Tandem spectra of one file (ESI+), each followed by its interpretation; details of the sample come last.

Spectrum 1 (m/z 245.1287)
strong (>30%): 120.0802 [C8H10N+] 245.1292 [C14H17N2O2+ (precursor)]
medium (5-30%): 83.0489 [C5H7O+] 84.9557 114.0931 124.0895 134.0996 135.1049 [C9H13N+•] 136.0741 [C8H10NO+] 153.0657 [C7H9N2O2+] 154.0785 [C12H10+•] 172.1126 [C12H14N+] 182.1022 184.1991 185.0693 [C11H9N2O+] 198.2245 212.0635 214.2164 217.1345 [C13H17N2O+] 219.0672 226.2201 241.8616 242.8711
ID: [M+H]+ of C14H16N2O2; a weak lead is cyclo(L-Phe-D-Pro), O=C1NC(Cc2ccccc2)C(=O)N2CCCC12 or something close to it. Class: Carboxylic acids and derivatives. (p = 0.63). It comes off at 201 s.
Ranked candidates for C14H16N2O2 [M+H]+: 0.43 cyclo(L-Phe-D-Pro), O=C1NC(Cc2ccccc2)C(=O)N2CCCC12; 0.57 something else

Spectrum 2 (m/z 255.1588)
strong (>30%): 195.1383 [C12H19O2+]
medium (5-30%): 76.9260 83.0871 85.0812 107.0846 [C8H11+] 109.1019 [C8H13+] 111.0805 [C7H11O+] 125.0741 133.0987 135.1076 149.1376 151.1516 167.1084 167.1649 190.9859 194.0300 196.1396 198.1147 199.0990 211.1564 227.0826 227.2116 237.0661 243.2384
weak (<5%): 139.0734 166.0541 193.1544
ID: Likely formula C14H22O4 ([M+H]+, ion C14H23O4+). (p = 0.71). It comes off at 204 s.

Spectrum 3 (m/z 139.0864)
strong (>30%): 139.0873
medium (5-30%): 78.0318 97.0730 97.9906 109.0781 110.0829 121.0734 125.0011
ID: Likely formula C7H10N2O ([M+H]+, ion C7H11N2O+). It comes off at 210 s.

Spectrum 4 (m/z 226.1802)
strong (>30%): 208.1703 [C13H22NO+]
medium (5-30%): 209.1737 226.1805 [C13H24NO2+ (precursor)]
ID: Likely formula C13H23NO2 ([M+H]+, ion C13H24NO2+). A better scan would help confirm this. (p = 0.75). It comes off at 198 s.

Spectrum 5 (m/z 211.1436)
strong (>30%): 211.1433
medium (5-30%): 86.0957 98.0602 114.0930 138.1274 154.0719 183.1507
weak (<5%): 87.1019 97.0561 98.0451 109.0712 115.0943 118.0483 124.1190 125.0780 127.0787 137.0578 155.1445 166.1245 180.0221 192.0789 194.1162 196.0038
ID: Ion formula C11H19N2O2+; adduct and structure open. It comes off at 209 s.

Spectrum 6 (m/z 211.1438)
strong (>30%): 211.1444 [C11H19N2O2+ (precursor)]
medium (5-30%): 86.0961 [C5H12N+] 98.0605 [C5H8NO+] 183.1488 [C10H19N2O+]
weak (<5%): 85.0395 [C3H5N2O+] 96.0411 97.0665 111.0614 114.0924 124.0329 127.0627 137.0661 138.1286 139.0056 151.0808 152.0693 [C8H10NO2+] 154.0739 [C7H10N2O2+•] 155.0364 155.0775 155.1540 [C9H19N2+] 156.0796 168.0776 170.1803 184.1563 185.1055 188.0576 191.0916 192.0967 194.1173 [C11H16NO2+]
ID: [M+H]+ of C11H18N2O2; a weak lead is Cyclo(proline-leucine), CC(C)CC1NC(=O)C2CCCN2C1=O or something close to it. Class: Carboxylic acids and derivatives. (p = 0.69). It comes off at 211 s.
Ranked candidates for C11H18N2O2 [M+H]+: 0.34 Cyclo(proline-leucine), CC(C)CC1NC(=O)C2CCCN2C1=O; 0.10 CCCCC1NC(=O)C2CCCN2C1=O; 0.56 something else

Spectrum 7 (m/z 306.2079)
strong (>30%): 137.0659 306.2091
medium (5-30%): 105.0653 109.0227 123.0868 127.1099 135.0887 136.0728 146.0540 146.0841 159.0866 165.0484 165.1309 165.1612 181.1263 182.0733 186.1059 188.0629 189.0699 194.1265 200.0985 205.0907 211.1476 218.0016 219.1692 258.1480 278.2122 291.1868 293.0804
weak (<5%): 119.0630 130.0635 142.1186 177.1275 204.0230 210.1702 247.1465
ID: Neutral losses: CO to 278.2122. Fragments with one fitting formula: 105.0653 C3H9N2O2+. No formula scored well. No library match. It comes off at 193 s.

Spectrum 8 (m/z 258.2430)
strong (>30%): 258.2418 [C15H32NO2+ (precursor)]
medium (5-30%): 228.2334 240.2328 [C15H30NO+]
weak (<5%): 81.0699 [C6H9+] 83.0850 [C6H11+] 95.0858 [C7H11+] 97.0753 97.1012 [C7H13+] 107.0889 109.0987 111.0802 [C7H11O+] 113.0874 117.9970 127.0866 135.1156 [C10H15+] 150.0600 163.1505 171.1189 179.9572 198.2230 203.1435 210.2214 [C14H28N+] 212.2377 [C14H30N+] 213.2513 222.2204 [C15H28N+] 223.2103 228.0341 229.1467 229.2358
ID: Likely formula C15H31NO2 ([M+H]+, ion C15H32NO2+). A better scan would help confirm this. (p = 0.72). It comes off at 211 s.

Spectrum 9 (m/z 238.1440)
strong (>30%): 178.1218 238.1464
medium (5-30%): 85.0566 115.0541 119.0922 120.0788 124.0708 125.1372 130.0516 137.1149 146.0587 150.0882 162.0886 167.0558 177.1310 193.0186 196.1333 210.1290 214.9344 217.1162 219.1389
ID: Neutral losses: C2H2O to 196.1333, C2H4O2 to 178.1218. No formula scored well. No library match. It comes off at 205 s.

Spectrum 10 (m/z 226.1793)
strong (>30%): 208.1691 [C13H22NO+]
medium (5-30%): 209.1748 226.1777 [C13H24NO2+ (precursor)]
weak (<5%): 86.0607 [C4H8NO+] 194.1069
ID: Likely formula C13H23NO2 ([M+H]+, ion C13H24NO2+). A better scan would help confirm this. (p = 0.75). It comes off at 200 s.

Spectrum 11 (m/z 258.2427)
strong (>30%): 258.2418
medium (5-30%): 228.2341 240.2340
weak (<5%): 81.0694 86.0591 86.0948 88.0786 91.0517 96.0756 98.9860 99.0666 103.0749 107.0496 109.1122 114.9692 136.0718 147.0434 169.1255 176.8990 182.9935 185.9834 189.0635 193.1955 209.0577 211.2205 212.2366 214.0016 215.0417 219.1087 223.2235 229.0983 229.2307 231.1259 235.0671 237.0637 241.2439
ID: Likely formula C15H31NO2 ([M+H]+, ion C15H32NO2+). It comes off at 210 s.

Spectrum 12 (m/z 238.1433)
strong (>30%): 178.1227 [C11H16NO+] 238.1435 [C13H20NO3+ (precursor)]
medium (5-30%): 109.0660 137.0961 [C9H13O+]
weak (<5%): 95.0826 119.0854 [C9H11+] 122.0961 [C8H12N+] 125.0865 130.0893 136.1044 140.0686 148.0865 150.1263 [C10H16N+] 156.8881 160.1372 166.0849 [C9H12NO2+] 167.0445 167.1147 179.1210 195.1358 196.1357 224.9790
ID: Likely formula C13H19NO3 ([M+H]+, ion C13H20NO3+). (p = 0.79). It comes off at 206 s.

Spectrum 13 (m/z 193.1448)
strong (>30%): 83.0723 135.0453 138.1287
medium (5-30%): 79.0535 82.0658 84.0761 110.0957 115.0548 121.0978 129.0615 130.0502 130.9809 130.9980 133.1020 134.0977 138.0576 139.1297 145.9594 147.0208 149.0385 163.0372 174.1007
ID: Best ion formula, uncertain: C10H17N4+. A better scan would help confirm this. It comes off at 213 s.

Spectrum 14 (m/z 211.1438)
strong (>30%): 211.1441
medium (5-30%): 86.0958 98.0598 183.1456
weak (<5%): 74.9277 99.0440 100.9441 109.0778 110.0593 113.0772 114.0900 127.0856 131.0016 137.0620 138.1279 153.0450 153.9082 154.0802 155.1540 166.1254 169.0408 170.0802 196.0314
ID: [M+H]+ of C11H18N2O2; a weak lead is Cyclo(proline-leucine), CC(C)CC1NC(=O)C2CCCN2C1=O or something close to it. It comes off at 208 s.

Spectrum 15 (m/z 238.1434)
strong (>30%): 178.1232 [C11H16NO+] 238.1442 [C13H20NO3+ (precursor)]
medium (5-30%): 109.0609 109.0966 119.0859 [C9H11+] 136.1132 137.0861 148.0737 152.1080 162.9863 179.1274
weak (<5%): 95.0667 132.9800 134.0941 146.9966 164.1079 179.0191 179.1029 222.1307
ID: Likely formula C13H19NO3 ([M+H]+, ion C13H20NO3+). A better scan would help confirm this. (p = 0.79). It comes off at 204 s.

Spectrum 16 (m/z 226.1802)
strong (>30%): 208.1693 [C13H22NO+]
medium (5-30%): 180.1721 209.1732 226.1806 [C13H24NO2+ (precursor)]
ID: Ion formula C13H24NO2+; adduct and structure open. A better scan would help confirm this. (p = 0.95). It comes off at 198 s.

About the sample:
Study organism: Homo sapiens
MS platform: maXis
Preparation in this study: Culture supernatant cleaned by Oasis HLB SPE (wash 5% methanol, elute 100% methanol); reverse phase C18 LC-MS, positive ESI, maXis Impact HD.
Medium: tryptic soy broth
Setting: anaerobic
Extract: SPE, 100% methanol elution
Method: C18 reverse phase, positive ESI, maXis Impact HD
Strain: Bifidobacterium sp. MSTE12
Material: culture supernatant
Data set: HMP cultures full set
